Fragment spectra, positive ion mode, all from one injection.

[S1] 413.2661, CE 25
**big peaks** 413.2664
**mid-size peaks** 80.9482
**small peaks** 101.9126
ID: Ion formula probably C24H38NaO4+. This scan alone may not settle the call. Eluted at 15.1 min.

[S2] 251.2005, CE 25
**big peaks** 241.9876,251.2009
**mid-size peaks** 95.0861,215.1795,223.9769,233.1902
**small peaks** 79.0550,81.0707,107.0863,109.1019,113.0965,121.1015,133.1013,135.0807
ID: Peaks explained: 233.1902 C16H25O+, 215.1795 C16H23+, 133.1013 C10H13+, 95.0861 C7H11+. Ion formula C16H27O2+; adduct and structure open. Confidence 0.91. Eluted at 15.2 min.

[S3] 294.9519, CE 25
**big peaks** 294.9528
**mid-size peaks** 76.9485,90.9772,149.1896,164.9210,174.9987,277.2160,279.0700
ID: Reads as inorganic or metal-containing ion. This scan alone may not settle the call. Confidence 0.78. Eluted at 15.3 min.

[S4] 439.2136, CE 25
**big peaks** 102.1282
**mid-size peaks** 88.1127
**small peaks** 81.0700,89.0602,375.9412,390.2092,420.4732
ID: Low-mass fragments fit 102.1282 C6H16N+, 88.1127 C5H14N+, 81.0700 C6H9+. Eluted at 15.2 min.

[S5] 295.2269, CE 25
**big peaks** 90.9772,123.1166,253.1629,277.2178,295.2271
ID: Fragment formulas: 277.2178 C18H29O2+, 123.1166 C9H15+. Ion formula C18H31O3+; adduct and structure open. The spectrum may be mixed. Eluted at 15.2 min.

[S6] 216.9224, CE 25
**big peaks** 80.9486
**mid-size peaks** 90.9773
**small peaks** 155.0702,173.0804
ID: Reads as salt cluster ion (C2H2O4ClNa4+). Confidence 0.97. Eluted at 15.1 min.

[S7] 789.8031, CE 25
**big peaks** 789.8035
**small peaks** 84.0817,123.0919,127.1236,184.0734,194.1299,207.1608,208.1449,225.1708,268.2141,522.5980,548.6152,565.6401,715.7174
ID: Low-mass fragments fit 127.1236 C7H15N2+, 123.0919 C7H11N2+, 84.0817 C5H10N+. Eluted at 15.1 min.

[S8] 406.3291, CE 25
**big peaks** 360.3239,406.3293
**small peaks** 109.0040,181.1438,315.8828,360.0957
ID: Ion formula probably C23H45NNaO3+. Eluted at 15.1 min.

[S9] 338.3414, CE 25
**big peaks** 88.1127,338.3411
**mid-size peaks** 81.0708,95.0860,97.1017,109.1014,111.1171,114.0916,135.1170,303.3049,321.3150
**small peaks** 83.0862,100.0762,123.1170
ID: Precursor loses H2O + NH3 to 303.3049. Low-mass fragments fit 111.1171 C8H15+, 97.1017 C7H13+, 88.1127 C5H14N+. Eluted at 15.1 min.

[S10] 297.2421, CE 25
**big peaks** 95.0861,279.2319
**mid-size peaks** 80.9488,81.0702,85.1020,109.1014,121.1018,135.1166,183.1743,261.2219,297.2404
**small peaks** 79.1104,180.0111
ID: Fragment formulas: 109.1014 C8H13+, 95.0861 C7H11+. Ion formula C18H33O3+; adduct and structure open. Confidence 1.00. Eluted at 15.1 min.

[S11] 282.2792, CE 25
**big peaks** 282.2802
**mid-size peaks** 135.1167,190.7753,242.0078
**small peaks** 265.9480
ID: Ion formula C18H36NO+; adduct and structure open. Eluted at 15.2 min.

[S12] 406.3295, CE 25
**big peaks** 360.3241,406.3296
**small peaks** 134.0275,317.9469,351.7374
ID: Ion formula probably C23H45NNaO3+. Eluted at 15.2 min.

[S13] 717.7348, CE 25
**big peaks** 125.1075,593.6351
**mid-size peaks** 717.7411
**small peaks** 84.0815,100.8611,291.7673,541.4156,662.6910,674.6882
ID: Low-mass fragments fit 125.1075 C7H13N2+, 84.0815 C5H10N+. Eluted at 15.2 min.

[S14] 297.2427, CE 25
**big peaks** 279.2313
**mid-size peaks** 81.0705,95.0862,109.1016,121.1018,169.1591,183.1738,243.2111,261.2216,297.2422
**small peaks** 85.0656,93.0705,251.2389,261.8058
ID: Ion formula C18H33O3+; adduct and structure open. Confidence 1.00. Eluted at 15.2 min.

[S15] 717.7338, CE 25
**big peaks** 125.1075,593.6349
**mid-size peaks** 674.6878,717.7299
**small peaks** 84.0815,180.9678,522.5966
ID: Low-mass fragments fit 125.1075 C7H13N2+, 84.0815 C5H10N+. Eluted at 15.1 min.

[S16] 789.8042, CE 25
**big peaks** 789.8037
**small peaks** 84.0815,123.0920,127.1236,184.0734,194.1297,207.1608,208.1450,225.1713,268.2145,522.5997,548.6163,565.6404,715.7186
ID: Low-mass fragments fit 127.1236 C7H15N2+, 123.0920 C7H11N2+, 84.0815 C5H10N+. Commonly read as 84.0815 (lysine or pipecolate immonium), though other structures fit. Eluted at 15.3 min.

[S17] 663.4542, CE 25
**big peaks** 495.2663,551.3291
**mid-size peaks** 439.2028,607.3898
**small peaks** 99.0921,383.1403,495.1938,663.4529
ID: Ion formula probably C42H64O4P+. This spectrum alone may not be enough to confirm it. Eluted at 15.1 min.

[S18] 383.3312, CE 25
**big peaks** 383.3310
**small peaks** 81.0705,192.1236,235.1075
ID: Ion formula probably C27H43O+. Class: Steroids and steroid derivatives. Confidence 0.59. Eluted at 15.3 min.
Candidates for C27H42O [M+H]+, with the chance of each: 35% 3,5-cholestadien-7-one, CC(C)CCCC(C)C1CCC2C3C(=O)C=C4C=CCCC4(C)C3CCC12C; 65% something else

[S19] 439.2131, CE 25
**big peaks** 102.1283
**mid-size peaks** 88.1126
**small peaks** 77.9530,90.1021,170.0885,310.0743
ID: Formula candidates: C27H27N4O2+, score 0.34. Low-mass fragments fit 102.1283 C6H16N+, 88.1126 C5H14N+. Eluted at 15.1 min.

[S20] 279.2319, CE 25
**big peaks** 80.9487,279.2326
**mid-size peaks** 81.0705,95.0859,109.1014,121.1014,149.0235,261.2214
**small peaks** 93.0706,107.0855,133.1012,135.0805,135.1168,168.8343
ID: Ion formula C18H31O2+; adduct and structure open. The spectrum may be mixed. Eluted at 15.2 min.

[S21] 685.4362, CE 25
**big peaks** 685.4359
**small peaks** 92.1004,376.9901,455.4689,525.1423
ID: Ion formula C42H63NaO4P+; adduct and structure open. Another ion of the same compound would help confirm this. Eluted at 15.2 min.

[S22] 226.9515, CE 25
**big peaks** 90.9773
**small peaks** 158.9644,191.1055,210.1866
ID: Reads as salt cluster ion (C3HO4F3Na3+). Confidence 0.97. Eluted at 15.2 min.

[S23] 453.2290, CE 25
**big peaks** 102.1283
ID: Formula candidates: C28H29N4O2+, score 0.36. Low-mass fragments fit 102.1283 C6H16N+. Eluted at 15.2 min.

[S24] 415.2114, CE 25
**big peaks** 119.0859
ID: Ion formula probably C24H31O6+. Confidence 0.83. Eluted at 15.1 min.
Candidates, with the chance of each: 47% Schizandrin, COc1cc2c(c(OC)c1OC)-c1c(cc(OC)c(OC)c1OC)CC(C)(O)C(C)C2 as [M+H-H2O]+; 4% Dimethyldibenzylidene sorbitol, Cc1ccc(C2OC3COC(c4ccc(C)c(C)c4)OC3C(C(O)CO)O2)cc1C as [M+H]+; 49% something else

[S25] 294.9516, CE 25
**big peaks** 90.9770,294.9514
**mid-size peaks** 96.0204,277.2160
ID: Reads as inorganic or metal-containing ion. This scan alone may not settle the call. Confidence 0.78. Eluted at 15.1 min.

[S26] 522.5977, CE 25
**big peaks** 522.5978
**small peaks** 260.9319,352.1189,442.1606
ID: Ion formula probably C36H76N+. Eluted at 15.2 min.

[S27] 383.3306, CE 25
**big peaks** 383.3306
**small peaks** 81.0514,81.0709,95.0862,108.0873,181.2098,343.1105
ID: Peaks explained: 95.0862 C7H11+, 81.0709 C6H9+. Ion formula probably C27H43O+. Eluted at 15.1 min.

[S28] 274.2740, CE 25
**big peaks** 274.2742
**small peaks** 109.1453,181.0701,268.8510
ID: Ion formula probably C16H36NO2+. Eluted at 15.2 min.

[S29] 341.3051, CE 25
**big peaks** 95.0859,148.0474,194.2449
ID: Ion formula probably C21H41O3+. Eluted at 15.2 min.

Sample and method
Source: Homo sapiens
Instrument: Thermo Q Exactive Orbitrap
Sample: strain: RCC4; material: renal cancer cells; genotype: STBD1 knockdown (shSTBD1); extract: methanol-chloroform lipid extraction; medium: DMEM with 10% fetal bovine serum; method: positive ion mode
Study: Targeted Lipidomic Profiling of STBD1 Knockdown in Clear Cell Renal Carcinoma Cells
